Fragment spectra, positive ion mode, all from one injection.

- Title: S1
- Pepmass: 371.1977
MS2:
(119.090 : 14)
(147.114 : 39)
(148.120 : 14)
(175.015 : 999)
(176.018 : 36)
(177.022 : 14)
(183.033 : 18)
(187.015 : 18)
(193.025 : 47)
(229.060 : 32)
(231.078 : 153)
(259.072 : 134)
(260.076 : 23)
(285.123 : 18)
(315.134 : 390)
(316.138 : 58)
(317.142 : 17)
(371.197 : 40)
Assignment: C19H32O5P+; most likely C19H31O5P as [M+H]+. No structure assigned. Retention time: 5.8 min.
Structure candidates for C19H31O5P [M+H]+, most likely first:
  CC1(CO)COP(=O)(Oc2ccc(C(C)(C)C)cc2C(C)(C)C)OC1 (in silico): 0.15
  none of these: 0.85
Peak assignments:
  371.197 C19H32O5P+ (precursor)
  315.134 C15H24O5P+ (C4H8 lost)
  259.072 C11H16O5P+
  231.078 C10H16O4P+
  193.025 C6H10O5P+
  175.015 C6H8O4P+

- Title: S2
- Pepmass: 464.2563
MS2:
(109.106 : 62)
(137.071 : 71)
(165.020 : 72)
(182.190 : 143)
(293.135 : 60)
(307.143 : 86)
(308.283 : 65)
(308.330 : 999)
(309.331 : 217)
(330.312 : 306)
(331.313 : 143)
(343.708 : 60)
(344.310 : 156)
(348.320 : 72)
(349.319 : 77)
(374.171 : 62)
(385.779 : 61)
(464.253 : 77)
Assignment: Formula: undetermined. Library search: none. Retention time: 5.9 min.

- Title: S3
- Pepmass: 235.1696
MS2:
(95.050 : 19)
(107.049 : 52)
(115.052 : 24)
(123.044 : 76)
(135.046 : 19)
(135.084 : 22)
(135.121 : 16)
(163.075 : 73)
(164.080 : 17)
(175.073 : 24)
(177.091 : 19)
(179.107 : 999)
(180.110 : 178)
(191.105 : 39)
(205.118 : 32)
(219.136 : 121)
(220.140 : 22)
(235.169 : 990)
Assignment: [M+H]+ of C15H22O2, probably 3,5-Ditert-butyl-4-hydroxybenzaldehyde, CC(C)(C)c1cc(C=O)cc(C(C)(C)C)c1O. Retention time: 6.1 min.
Structure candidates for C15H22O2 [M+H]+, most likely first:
  3,5-Ditert-butyl-4-hydroxybenzaldehyde, CC(C)(C)c1cc(C=O)cc(C(C)(C)C)c1O: 0.88
  3,5-Di-tert-butylsalicylaldehyde, CC(C)(C)c1cc(C=O)c(O)c(C(C)(C)C)c1: 0.05
  none of these: 0.07
Peak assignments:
  235.169 C15H23O2+ (precursor)
  219.136 C14H19O2+ (CH4 lost)
  179.107 C11H15O2+ (*c1cc(C=O)cc(C(C)(C)C)c1O)
  163.075 C10H11O2+ (C5H12 lost)
  123.044 C7H7O2+
  107.049 C7H7O+

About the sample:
Organism: Homo sapiens
MS platform: maXis
Run details: material: gastrointestinal mucosal biopsy or stool; method: organic extract, maXis
Dataset: Human dataset
